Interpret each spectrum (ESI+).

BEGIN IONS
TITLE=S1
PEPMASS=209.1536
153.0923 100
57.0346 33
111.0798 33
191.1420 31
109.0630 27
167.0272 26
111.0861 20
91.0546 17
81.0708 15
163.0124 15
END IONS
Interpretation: The ion is C13H21O2+. Retention 6.8 min.

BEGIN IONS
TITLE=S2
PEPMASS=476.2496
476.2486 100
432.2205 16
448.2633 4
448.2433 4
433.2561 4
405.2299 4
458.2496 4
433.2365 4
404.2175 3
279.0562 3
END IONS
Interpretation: Best ion formula, uncertain: C21H35N5NaO6+. A better scan would help confirm this. Retention 6.5 min.

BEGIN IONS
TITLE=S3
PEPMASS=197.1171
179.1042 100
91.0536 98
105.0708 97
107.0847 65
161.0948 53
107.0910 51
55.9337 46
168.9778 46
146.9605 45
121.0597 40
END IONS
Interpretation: The ion is C11H17O3+. Much of the strong signal is not assigned to this ion. Retention 7.0 min.

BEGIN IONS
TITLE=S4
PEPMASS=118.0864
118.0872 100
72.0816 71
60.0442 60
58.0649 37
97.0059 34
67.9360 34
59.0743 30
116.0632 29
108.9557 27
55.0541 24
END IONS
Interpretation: The ion is C5H12NO2+. Retention 6.9 min.

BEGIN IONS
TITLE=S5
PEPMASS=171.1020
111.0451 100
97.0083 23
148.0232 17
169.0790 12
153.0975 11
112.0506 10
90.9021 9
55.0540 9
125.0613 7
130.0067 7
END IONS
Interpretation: Best ion formula, uncertain: C9H15O3+. Retention 6.7 min.

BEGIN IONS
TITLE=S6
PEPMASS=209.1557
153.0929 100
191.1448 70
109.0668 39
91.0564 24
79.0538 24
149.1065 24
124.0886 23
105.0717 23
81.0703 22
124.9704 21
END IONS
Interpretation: Mass differences fit H2O to 191.1448, C4H8 to 153.0929. Small ions: 81.0703 C6H9+. No formula scored well. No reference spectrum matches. Retention 6.8 min.

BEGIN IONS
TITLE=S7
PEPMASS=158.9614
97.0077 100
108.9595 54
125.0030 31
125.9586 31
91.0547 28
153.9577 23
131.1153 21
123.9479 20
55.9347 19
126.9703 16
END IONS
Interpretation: Reads as inorganic or metal-containing ion. (p = 0.80). Retention 7.0 min.

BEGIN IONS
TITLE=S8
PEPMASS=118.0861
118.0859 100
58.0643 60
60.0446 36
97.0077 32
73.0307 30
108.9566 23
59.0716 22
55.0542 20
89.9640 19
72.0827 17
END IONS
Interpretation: The ion is C5H12NO2+. Retention 6.7 min.

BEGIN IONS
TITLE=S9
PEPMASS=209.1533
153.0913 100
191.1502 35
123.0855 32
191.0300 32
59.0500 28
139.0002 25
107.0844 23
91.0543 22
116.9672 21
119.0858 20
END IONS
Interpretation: Mass differences fit C4H8 to 153.0913. Small ions: 119.0858 C9H11+, 91.0543 C7H7+, 59.0500 C3H7O+. Possible markers: 91.0543 (benzyl or tropylium). No formula scored well. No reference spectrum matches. Retention 7.0 min.

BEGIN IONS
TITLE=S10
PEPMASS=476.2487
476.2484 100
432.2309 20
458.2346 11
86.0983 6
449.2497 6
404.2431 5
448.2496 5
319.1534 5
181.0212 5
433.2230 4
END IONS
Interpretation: Best ion formula, uncertain: C21H35N5NaO6+. A better scan would help confirm this. Retention 6.5 min.

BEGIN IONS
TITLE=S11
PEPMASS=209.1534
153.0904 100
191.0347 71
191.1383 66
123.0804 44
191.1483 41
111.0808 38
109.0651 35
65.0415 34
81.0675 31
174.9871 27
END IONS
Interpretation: Mass differences fit C4H8 to 153.0904. Small ions: 111.0808 C7H11O+, 109.0651 C7H9O+. No formula scored well. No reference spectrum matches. Retention 6.9 min.

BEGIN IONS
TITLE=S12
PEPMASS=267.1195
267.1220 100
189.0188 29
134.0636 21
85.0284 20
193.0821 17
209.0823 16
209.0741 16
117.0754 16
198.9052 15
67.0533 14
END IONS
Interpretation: Best ion formula, uncertain: C12H20NaO5+. This ion alone may not settle the call. Retention 6.8 min.

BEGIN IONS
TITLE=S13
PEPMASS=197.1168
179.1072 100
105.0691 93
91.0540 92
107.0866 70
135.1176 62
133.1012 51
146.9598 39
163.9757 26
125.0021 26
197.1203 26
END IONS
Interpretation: Ion C11H17O3+, likely [M+H]+ of C11H16O3; structure open. Retention 6.6 min.

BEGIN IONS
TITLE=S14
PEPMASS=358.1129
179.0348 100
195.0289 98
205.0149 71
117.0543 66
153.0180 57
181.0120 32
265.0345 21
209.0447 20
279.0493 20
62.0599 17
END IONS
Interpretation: Small ions: 117.0543 C5H9O3+, 62.0599 C2H8NO+. No formula scored well. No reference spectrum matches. Retention 6.7 min.

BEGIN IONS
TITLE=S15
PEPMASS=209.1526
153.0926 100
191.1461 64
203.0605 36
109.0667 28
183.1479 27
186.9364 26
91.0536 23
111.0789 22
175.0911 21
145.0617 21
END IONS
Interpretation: Small ions: 91.0536 C7H7+. Possible markers: 91.0536 (benzyl or tropylium). No formula scored well. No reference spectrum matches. Retention 6.8 min.

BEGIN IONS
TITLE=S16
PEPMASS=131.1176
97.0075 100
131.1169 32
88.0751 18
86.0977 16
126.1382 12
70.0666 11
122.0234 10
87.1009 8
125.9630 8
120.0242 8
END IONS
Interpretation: Ion C6H15N2O+, likely [M+H]+ of C6H14N2O; structure open. Much of the strong signal is not assigned to this ion. Retention 6.8 min.

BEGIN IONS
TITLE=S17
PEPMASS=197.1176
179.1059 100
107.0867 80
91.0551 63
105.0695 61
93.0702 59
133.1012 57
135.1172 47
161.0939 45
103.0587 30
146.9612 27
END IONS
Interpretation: The ion is C11H17O3+. A better scan would help confirm this. Retention 6.6 min.

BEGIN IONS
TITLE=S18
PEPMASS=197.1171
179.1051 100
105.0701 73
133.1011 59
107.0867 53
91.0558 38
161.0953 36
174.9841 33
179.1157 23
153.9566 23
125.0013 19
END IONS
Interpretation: The ion is C11H17O3+. A better scan would help confirm this. Retention 6.6 min.

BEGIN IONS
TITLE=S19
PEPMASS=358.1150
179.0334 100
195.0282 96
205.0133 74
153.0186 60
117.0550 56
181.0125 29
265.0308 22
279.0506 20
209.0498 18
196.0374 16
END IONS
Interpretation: Small ions: 117.0550 C5H9O3+. No formula scored well. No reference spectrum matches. Retention 6.7 min.

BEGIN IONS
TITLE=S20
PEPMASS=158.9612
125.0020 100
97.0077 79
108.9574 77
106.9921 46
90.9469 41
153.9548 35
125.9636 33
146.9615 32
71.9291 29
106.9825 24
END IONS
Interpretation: Reads as inorganic or metal-containing ion. (p = 0.80). Retention 6.6 min.

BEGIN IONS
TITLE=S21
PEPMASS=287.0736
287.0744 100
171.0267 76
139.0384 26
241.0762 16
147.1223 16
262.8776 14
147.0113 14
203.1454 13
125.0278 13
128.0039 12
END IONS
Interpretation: No formula scored well. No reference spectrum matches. Retention 6.5 min.

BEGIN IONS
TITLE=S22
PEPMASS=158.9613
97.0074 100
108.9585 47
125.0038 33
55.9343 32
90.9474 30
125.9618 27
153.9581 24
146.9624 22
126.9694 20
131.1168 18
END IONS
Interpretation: Reads as inorganic or metal-containing ion. (p = 0.80). Retention 6.6 min.

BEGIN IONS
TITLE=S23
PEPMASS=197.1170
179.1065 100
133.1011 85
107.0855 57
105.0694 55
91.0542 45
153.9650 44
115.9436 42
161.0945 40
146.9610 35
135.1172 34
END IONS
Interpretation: [M+H]+ of C11H16O3; best candidate, uncertain: Loliolide, CC1(C)CC(O)CC2(C)OC(=O)C=C12. Retention 7.0 min.

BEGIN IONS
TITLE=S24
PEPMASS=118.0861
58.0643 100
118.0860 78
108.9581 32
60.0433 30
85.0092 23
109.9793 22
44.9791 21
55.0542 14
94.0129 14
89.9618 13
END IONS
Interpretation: Mass differences fit C2H4O2 to 58.0643. Small ions: 60.0433 C2H6NO+, 58.0643 C3H8N+, 55.0542 C4H7+. No formula scored well. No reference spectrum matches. Retention 6.7 min.

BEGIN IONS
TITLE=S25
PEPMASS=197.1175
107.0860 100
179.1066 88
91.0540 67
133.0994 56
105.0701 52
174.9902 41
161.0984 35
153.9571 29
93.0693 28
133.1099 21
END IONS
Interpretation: Mass differences fit H2O to 179.1066. Ranked ion formulas (unconfirmed): C11H17O3+ (score 0.77, explains 47%). Top candidate: [M+H]+ of C11H16O3. Under C11H17O3+: peaks explained: 179.1066 C11H15O2+, 107.0860 C8H11+, 105.0701 C8H9+, 93.0693 C7H9+, 91.0540 C7H7+. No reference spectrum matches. Retention 6.8 min.

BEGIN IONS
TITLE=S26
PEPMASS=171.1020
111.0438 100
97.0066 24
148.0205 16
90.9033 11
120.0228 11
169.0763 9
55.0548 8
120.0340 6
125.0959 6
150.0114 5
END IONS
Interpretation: Ion C9H15O3+, likely [M+H]+ of C9H14O3; structure open. (p = 0.75). Retention 6.6 min.
Peak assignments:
- 125.0959 C8H13O+ (loss of CH2O2)
- 111.0438 C6H7O2+ (loss of C3H8O)
- 55.0548 C4H7+ (loss of C5H8O3)

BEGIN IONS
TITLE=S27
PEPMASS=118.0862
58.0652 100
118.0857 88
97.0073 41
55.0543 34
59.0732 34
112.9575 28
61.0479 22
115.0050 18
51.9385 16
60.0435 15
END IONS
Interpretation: The ion is C5H12NO2+. Retention 6.9 min.

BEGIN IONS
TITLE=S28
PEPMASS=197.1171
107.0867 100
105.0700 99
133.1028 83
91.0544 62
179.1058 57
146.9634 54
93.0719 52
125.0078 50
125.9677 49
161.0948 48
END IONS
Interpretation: Mass differences fit H2O to 179.1058. Small ions: 105.0700 C8H9+, 91.0544 C7H7+. Possible markers: 91.0544 (benzyl or tropylium). No formula scored well. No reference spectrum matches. Retention 6.9 min.

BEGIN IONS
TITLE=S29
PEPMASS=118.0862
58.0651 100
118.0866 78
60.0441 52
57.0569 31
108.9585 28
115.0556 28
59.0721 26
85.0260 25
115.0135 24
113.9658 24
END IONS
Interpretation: The ion is C5H12NO2+. Retention 6.5 min.

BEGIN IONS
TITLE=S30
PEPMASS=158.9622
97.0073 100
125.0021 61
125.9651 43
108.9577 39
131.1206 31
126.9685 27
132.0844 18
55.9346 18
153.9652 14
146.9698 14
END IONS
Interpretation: Reads as inorganic or metal-containing ion. (p = 0.80). Retention 6.8 min.

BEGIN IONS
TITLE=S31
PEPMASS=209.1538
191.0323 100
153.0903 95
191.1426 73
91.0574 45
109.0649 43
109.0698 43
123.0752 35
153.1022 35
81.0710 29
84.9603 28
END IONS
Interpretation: The ion is C13H21O2+. Much of the strong signal is not assigned to this ion. Retention 6.9 min.

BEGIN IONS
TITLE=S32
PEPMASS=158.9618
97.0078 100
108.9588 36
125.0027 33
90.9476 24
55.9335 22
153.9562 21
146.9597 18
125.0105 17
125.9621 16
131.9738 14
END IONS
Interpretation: Reads as inorganic or metal-containing ion. (p = 0.80). Retention 6.6 min.

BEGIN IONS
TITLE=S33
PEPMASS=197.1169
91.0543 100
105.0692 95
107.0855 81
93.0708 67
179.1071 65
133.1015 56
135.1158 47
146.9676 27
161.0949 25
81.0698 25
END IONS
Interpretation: Likely Loliolide, CC1(C)CC(O)CC2(C)OC(=O)C=C12 (C11H16O3, [M+H]+). (p = 0.83). Retention 6.5 min.
Peak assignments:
- 179.1071 C11H15O2+ (loss of H2O)
- 161.0949 C11H13O+ (loss of 2 H2O)
- 135.1158 C10H15+ (loss of CH2O3)
- 133.1015 C10H13+ (loss of CH2O2 + H2O)
- 107.0855 C8H11+ (loss of C3H6O3)
- 105.0692 C8H9+ (loss of C3H8O3)
- 93.0708 C7H9+ (loss of C4H8O3)
- 91.0543 C7H7+ (loss of C4H10O3)
- 81.0698 C6H9+ (loss of C5H8O3)
Ranked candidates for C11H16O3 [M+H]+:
- Loliolide, CC1(C)CC(O)CC2(C)OC(=O)C=C12: 83%
- not listed: 17%

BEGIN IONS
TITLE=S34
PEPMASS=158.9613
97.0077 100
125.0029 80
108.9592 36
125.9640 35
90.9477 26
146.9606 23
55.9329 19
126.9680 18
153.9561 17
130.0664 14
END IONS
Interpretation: Reads as inorganic or metal-containing ion. (p = 0.80). Retention 6.8 min.

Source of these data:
Organism: Dictyotales
Mass spectrometer: UHPLC-ESI-MS qTof
Preparation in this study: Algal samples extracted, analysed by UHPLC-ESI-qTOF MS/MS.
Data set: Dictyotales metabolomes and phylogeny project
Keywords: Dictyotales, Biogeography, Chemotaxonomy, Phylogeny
